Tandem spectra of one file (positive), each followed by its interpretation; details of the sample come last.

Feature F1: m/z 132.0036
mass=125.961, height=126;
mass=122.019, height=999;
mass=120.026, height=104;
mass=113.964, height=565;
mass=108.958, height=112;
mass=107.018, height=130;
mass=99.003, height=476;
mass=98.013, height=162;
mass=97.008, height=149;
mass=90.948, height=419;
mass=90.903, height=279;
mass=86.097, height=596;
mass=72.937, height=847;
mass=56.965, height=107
Unknown. Observed at 1.0 min.

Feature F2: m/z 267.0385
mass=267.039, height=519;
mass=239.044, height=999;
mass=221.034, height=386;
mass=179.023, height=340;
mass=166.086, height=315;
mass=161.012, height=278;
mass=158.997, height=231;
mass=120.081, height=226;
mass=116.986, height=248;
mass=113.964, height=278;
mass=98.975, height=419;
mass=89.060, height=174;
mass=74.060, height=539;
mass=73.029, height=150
Reads as metal adduct ion. Estimated probability 0.75. Observed at 1.0 min.

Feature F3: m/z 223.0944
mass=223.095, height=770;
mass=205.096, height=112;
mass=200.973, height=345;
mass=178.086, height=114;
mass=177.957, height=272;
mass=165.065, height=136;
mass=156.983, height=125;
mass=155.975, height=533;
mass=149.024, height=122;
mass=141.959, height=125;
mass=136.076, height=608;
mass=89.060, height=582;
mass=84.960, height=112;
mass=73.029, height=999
The ion is C10H16NaO4+. This ion alone may not settle the call. Observed at 1.1 min.

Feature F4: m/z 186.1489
mass=186.149, height=49 "C10H20NO2+ precursor";
mass=181.951, height=93;
mass=163.940, height=180;
mass=146.961, height=57;
mass=135.945, height=53;
mass=128.951, height=99;
mass=123.945, height=101;
mass=119.975, height=53;
mass=113.035, height=347;
mass=105.935, height=89;
mass=90.948, height=67;
mass=84.960, height=150;
mass=70.065, height=999 "C4H8N+ (loss of C6H12O2)";
mass=55.935, height=142
C10H20NO2+; most likely C10H19NO2 as [M+H]+. No structure assigned. Estimated probability 0.90. Observed at 1.1 min.

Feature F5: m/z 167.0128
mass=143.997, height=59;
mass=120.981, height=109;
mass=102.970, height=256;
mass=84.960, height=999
Reads as inorganic or metal-containing ion. Estimated probability 0.80. Observed at 1.3 min.

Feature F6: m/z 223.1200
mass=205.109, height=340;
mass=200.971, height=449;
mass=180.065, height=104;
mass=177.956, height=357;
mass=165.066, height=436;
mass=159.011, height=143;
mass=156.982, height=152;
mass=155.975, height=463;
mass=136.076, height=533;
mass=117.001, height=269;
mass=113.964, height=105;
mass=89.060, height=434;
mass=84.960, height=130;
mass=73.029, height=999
Losses from the precursor: H2O to 205.109. Fragments with one fitting formula: 136.076 C8H10NO+, 89.060 C4H9O2+, 73.029 C3H5O2+. Observed at 1.2 min.

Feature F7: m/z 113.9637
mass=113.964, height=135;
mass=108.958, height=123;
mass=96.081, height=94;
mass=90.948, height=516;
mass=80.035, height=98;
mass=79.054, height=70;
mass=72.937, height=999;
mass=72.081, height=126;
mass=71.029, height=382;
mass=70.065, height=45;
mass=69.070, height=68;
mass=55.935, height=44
Probably not a sample metabolite as such: iron adduct ion, FeC2H4NO+. Estimated probability 0.97. Observed at 1.2 min.

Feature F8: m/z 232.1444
mass=232.144, height=999 "C13H18N3O+ precursor";
mass=217.121, height=97 "C12H15N3O+•";
mass=214.097, height=27;
mass=204.934, height=42;
mass=186.091, height=18 "C12H12NO+ (loss of CH6N2)";
mass=176.939, height=33;
mass=132.102, height=23;
mass=86.097, height=18 "C5H12N+ (loss of C8H6N2O)";
mass=84.960, height=55;
mass=73.084, height=34;
mass=72.081, height=358 "C4H10N+ (loss of C9H8N2O)"
C13H18N3O+; most likely C13H17N3O as [M+H]+. No structure assigned. Estimated probability 0.76. Observed at 1.2 min.

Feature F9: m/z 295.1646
mass=295.166, height=102 "C15H23N2O4+ precursor";
mass=277.117, height=77;
mass=235.072, height=51;
mass=231.114, height=84 "C13H15N2O2+ (loss of C2H8O2)";
mass=166.086, height=198 "C9H12NO2+ (loss of C6H11NO2)";
mass=136.076, height=47 "C8H10NO+ (loss of C7H13NO3)";
mass=120.081, height=301 "C8H10N+ (loss of C7H13NO4)";
mass=86.097, height=999 "C5H12N+";
mass=84.045, height=112 "C4H6NO+"
Tentatively H-Leu-Tyr-OH, CC(C)CC(N)C(=O)NC(Cc1ccc(O)cc1)C(=O)O or a related isomer (C15H22N2O4, [M+H]+). Class: Carboxylic acids and derivatives. Estimated probability 0.55. Observed at 1.1 min.
Possible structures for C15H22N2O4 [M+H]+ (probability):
  H-Leu-Tyr-OH, CC(C)CC(N)C(=O)NC(Cc1ccc(O)cc1)C(=O)O (0.55)
  Ile-Tyr, CCC(C)C(N)C(=O)NC(Cc1ccc(O)cc1)C(=O)O (0.11)
  something else (0.34)

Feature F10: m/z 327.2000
mass=283.175, height=149 "C12H27O7+ (loss of C2H4O)";
mass=247.120, height=122;
mass=177.112, height=73 "C8H17O4+ (loss of C6H14O4)";
mass=155.081, height=46;
mass=136.076, height=56;
mass=133.086, height=623 "C6H13O3+ (loss of C8H18O5)";
mass=89.060, height=999 "C4H9O2+";
mass=87.044, height=49 "C4H7O2+";
mass=86.096, height=77;
mass=84.045, height=44;
mass=73.029, height=52 "C3H5O2+";
mass=72.081, height=41
Likely heptaethylene glycol, OCCOCCOCCOCCOCCOCCOCCO (C14H30O8, [M+H]+). Estimated probability 0.72. Observed at 1.3 min.
Possible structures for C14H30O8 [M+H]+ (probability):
  heptaethylene glycol, OCCOCCOCCOCCOCCOCCOCCO (0.72)
  something else (0.28)

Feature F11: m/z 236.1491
mass=236.149, height=999 "C10H22NO5+ precursor";
mass=218.081, height=57;
mass=213.923, height=48;
mass=195.958, height=24;
mass=194.082, height=41;
mass=190.953, height=23;
mass=189.033, height=23;
mass=166.086, height=100 "C9H12NO2+ (loss of CH10O3)";
mass=144.102, height=42 "C7H14NO2+ (loss of C3H8O3)";
mass=120.081, height=109 "C8H10N+ (loss of C2H12O5)";
mass=100.112, height=53 "C6H14N+ (loss of C4H8O5)";
mass=87.044, height=22 "C4H7O2+ (loss of C6H15NO3)";
mass=60.081, height=22 "C3H10N+ (loss of C7H12O5)";
mass=58.066, height=22 "C3H8N+ (loss of C7H14O5)"
Tentative composition C10H22NO5+. This ion alone may not settle the call. Estimated probability 0.78. Observed at 1.0 min.

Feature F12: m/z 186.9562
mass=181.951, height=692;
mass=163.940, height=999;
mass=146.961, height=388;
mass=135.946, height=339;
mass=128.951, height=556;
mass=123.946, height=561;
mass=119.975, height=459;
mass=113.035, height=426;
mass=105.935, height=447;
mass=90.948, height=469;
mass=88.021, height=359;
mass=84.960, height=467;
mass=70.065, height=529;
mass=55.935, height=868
Reads as inorganic or metal-containing ion. Estimated probability 0.80. Observed at 1.3 min.

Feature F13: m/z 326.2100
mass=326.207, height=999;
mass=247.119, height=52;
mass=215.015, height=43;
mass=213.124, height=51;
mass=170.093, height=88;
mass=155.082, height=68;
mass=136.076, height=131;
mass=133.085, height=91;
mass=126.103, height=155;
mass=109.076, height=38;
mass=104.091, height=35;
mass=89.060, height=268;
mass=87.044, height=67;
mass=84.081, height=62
Fragments with one fitting formula: 109.076 C6H9N2+, 89.060 C4H9O2+, 87.044 C4H7O2+, 84.081 C5H10N+. Observed at 1.3 min.

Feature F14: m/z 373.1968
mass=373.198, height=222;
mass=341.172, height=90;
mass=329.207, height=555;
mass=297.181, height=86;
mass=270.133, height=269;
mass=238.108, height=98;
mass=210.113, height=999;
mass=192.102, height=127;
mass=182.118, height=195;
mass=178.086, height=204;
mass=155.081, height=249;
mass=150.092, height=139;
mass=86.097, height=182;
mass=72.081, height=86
Losses from the precursor: CO2 to 329.207. Fragments with one fitting formula: 150.092 C9H12NO+, 86.097 C5H12N+, 72.081 C4H10N+. Tentative formulas, best first: C17H29N2O7+ 0.39. Observed at 1.3 min.

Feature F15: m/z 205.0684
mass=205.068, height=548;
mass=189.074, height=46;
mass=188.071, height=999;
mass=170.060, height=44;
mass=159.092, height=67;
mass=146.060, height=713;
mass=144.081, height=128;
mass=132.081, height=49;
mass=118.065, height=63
Tentative composition C6H14NaO6+. Much of the strong signal is not assigned to this ion. Observed at 1.0 min.

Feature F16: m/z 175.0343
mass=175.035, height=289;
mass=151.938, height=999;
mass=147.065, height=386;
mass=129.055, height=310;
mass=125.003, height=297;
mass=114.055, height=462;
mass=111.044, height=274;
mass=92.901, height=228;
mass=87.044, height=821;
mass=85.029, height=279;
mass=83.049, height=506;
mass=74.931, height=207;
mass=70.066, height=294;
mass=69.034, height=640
Reads as inorganic or metal-containing ion. This scan alone may not settle the call. Estimated probability 0.78. Observed at 1.1 min.

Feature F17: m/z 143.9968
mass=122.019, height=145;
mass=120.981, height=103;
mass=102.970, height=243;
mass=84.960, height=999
Reads as inorganic or metal-containing ion. Estimated probability 0.80. Observed at 1.2 min.

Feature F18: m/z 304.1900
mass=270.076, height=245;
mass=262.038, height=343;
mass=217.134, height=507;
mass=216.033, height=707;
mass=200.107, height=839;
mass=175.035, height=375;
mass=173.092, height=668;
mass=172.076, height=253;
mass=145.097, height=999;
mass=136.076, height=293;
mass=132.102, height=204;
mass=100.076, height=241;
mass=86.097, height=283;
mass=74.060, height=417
Tentative composition C18H26NO3+. Much of the strong signal is not assigned to this ion. Observed at 1.1 min.

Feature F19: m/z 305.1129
mass=305.112, height=185 "C15H17N2O5+ precursor";
mass=270.076, height=317 "C15H12NO4+ (loss of H2O + NH3)";
mass=261.123, height=136 "C14H17N2O3+ (loss of CO2)";
mass=226.087, height=141 "C14H12NO2+ (loss of CH5NO3)";
mass=217.134, height=631 "C13H17N2O+ (loss of C2O4)";
mass=216.033, height=214;
mass=200.107, height=999 "C13H14NO+ (loss of C2H3NO4)";
mass=175.034, height=163 "C5H7N2O5+ (loss of C10H10)";
mass=173.093, height=265 "C7H13N2O3+ (loss of C8H4O2)";
mass=172.076, height=316 "C11H10NO+ (loss of C4H7NO4)";
mass=145.098, height=460;
mass=143.034, height=175 "C6H7O4+ (loss of C9H10N2O)";
mass=86.097, height=148 "C5H12N+";
mass=74.060, height=205 "C3H8NO+"
Tentative composition C15H17N2O5+. This scan alone may not settle the call. Estimated probability 0.89. Observed at 1.1 min.

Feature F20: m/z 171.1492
mass=171.149, height=428 "C9H19N2O+ precursor";
mass=154.086, height=136;
mass=148.977, height=507;
mass=130.967, height=240;
mass=126.091, height=999 "C7H12NO+ (loss of C2H7N)";
mass=125.060, height=94;
mass=112.039, height=350;
mass=111.055, height=109;
mass=98.096, height=101 "C6H12N+ (loss of C3H7NO)";
mass=89.071, height=348 "C3H9N2O+ (loss of C6H10)";
mass=88.953, height=217;
mass=84.960, height=139;
mass=84.045, height=294 "C4H6NO+ (loss of C5H13N)";
mass=72.045, height=227 "C3H6NO+ (loss of C6H13N)"
C9H19N2O+; most likely C9H18N2O as [M+H]+. No structure assigned. This scan alone may not settle the call. Estimated probability 0.83. Observed at 1.2 min.
Possible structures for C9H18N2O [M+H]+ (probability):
  3-Cyclohexyl-1,1-dimethylurea, CN(C)C(=O)NC1CCCCC1 (0.10)
  1-Cyclohexyl-3-ethylurea, CCNC(=O)NC1CCCCC1 (0.03)
  something else (0.87)

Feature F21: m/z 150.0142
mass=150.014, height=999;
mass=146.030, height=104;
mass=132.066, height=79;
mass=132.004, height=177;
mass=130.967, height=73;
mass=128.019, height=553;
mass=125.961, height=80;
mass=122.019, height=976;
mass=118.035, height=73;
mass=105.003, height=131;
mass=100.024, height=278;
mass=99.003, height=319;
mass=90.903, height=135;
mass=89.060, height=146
Losses from the precursor: H2O to 132.004, CO to 122.019. Observed at 1.3 min.

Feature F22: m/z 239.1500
mass=195.123, height=153 "C8H19O5+ (loss of C2H4O)";
mass=194.045, height=110;
mass=151.123, height=72;
mass=150.115, height=158;
mass=133.086, height=374 "C6H13O3+ (loss of C4H10O3)";
mass=89.060, height=999 "C4H9O2+ (loss of C6H14O4)";
mass=84.960, height=88
Tentative composition C10H23O6+. Estimated probability 0.70. Observed at 1.1 min.
Possible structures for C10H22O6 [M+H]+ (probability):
  pentaethylene glycol, OCCOCCOCCOCCOCCO (0.41)
  something else (0.59)

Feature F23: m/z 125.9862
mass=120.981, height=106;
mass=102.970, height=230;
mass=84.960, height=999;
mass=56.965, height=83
Probably not a sample metabolite as such: calcium adduct ion, CaC3H4NO2+. Estimated probability 0.65. Observed at 1.3 min.

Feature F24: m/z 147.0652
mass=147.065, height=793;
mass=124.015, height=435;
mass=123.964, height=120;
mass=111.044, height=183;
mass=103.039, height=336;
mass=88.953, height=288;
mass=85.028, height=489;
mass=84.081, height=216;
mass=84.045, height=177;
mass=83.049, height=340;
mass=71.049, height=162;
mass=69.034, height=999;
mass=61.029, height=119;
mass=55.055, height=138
Losses from the precursor: 2 H2O to 111.044, CH2O2 + H2O to 83.049. Fragments with one fitting formula: 103.039 C4H7O3+, 85.028 C4H5O2+, 84.081 C5H10N+, 84.045 C4H6NO+, 83.049 C5H7O+, 71.049 C4H7O+, 69.034 C4H5O+, 61.029 C2H5O2+, 55.055 C4H7+. Observed at 1.0 min.

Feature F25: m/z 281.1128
mass=246.077, height=131 "C13H12NO4+ (loss of H2O + NH3)";
mass=235.107, height=280 "C12H15N2O3+ (loss of CH2O2)";
mass=221.092, height=117 "C11H13N2O3+ (loss of C2H4O2)";
mass=216.952, height=44;
mass=200.070, height=266 "C12H10NO2+ (loss of CH7NO3)";
mass=175.087, height=188 "C10H11N2O+ (loss of C3H6O4)";
mass=166.086, height=711 "C9H12NO2+ (loss of C4H5NO3)";
mass=162.041, height=703;
mass=136.062, height=999;
mass=120.081, height=996 "C8H10N+ (loss of C5H7NO5)";
mass=120.066, height=143 "C4H10NO3+ (loss of C9H7NO2)";
mass=88.039, height=278 "C3H6NO2+ (loss of C10H11NO3)";
mass=87.044, height=92 "C4H7O2+ (loss of C9H10N2O3)";
mass=72.081, height=49 "C4H10N+"
The ion is C13H17N2O5+. Estimated probability 1.00. Observed at 1.0 min.

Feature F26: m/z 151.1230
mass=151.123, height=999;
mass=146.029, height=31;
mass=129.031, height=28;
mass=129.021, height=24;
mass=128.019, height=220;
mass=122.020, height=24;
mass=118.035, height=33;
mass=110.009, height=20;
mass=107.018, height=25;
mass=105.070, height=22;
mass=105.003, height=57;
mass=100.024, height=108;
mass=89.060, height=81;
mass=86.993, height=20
Tentative composition C9H15N2+. This spectrum alone may not be enough to confirm it. Observed at 1.1 min.

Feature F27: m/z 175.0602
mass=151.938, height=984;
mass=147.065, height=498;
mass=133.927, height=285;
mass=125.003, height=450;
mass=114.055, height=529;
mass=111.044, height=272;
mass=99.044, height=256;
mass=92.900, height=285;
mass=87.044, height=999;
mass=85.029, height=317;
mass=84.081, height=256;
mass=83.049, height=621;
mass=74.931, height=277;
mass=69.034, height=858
Losses from the precursor: CO to 147.065, CH2O2 + H2O to 111.044. Fragments with one fitting formula: 114.055 C5H8NO2+, 87.044 C4H7O2+, 85.029 C4H5O2+, 83.049 C5H7O+, 69.034 C4H5O+. Observed at 1.2 min.

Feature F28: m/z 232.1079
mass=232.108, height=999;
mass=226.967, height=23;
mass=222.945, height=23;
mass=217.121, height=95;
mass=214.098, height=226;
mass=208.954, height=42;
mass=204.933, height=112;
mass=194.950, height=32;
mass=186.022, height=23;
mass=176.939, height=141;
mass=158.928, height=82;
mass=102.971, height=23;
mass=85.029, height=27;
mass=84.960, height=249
Losses from the precursor: H2O to 214.098. Fragments with one fitting formula: 85.029 C4H5O2+. Observed at 1.3 min.

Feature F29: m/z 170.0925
mass=170.093, height=999 "C7H12N3O2+ precursor";
mass=152.071, height=136;
mass=151.022, height=86;
mass=147.945, height=72;
mass=141.066, height=75 "C6H9N2O2+ (loss of CH3N)";
mass=126.103, height=249 "C6H12N3+ (loss of CO2)";
mass=125.060, height=71;
mass=111.055, height=166 "C5H7N2O+ (loss of C2H5NO)";
mass=109.076, height=485 "C6H9N2+ (loss of CH3NO2)";
mass=97.076, height=162 "C5H9N2+ (loss of C2H3NO2)";
mass=96.068, height=430;
mass=89.071, height=136 "C3H9N2O+ (loss of C4H3NO)";
mass=88.953, height=197;
mass=72.045, height=94 "C3H6NO+ (loss of C4H6N2O)"
Tentatively 3-methylhistidine, Cn1cncc1CC(N)C(=O)O or a related isomer (C7H11N3O2, [M+H]+). Estimated probability 0.63. Observed at 1.0 min.
Possible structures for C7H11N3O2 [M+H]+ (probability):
  3-methylhistidine, Cn1cncc1CC(N)C(=O)O (0.43)
  1-Methyl-L-histidine, Cn1cnc(CC(N)C(=O)O)c1 (0.03)
  something else (0.54)

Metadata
Source given for the study: environmental samples
MS platform: Q Exactive
Study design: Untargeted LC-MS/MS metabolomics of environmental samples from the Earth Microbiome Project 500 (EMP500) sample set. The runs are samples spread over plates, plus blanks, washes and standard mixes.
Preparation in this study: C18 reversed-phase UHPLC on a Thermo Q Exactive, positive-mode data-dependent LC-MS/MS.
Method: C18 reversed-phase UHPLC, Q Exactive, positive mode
Dataset: EMP 500 Metabolomics
Tags: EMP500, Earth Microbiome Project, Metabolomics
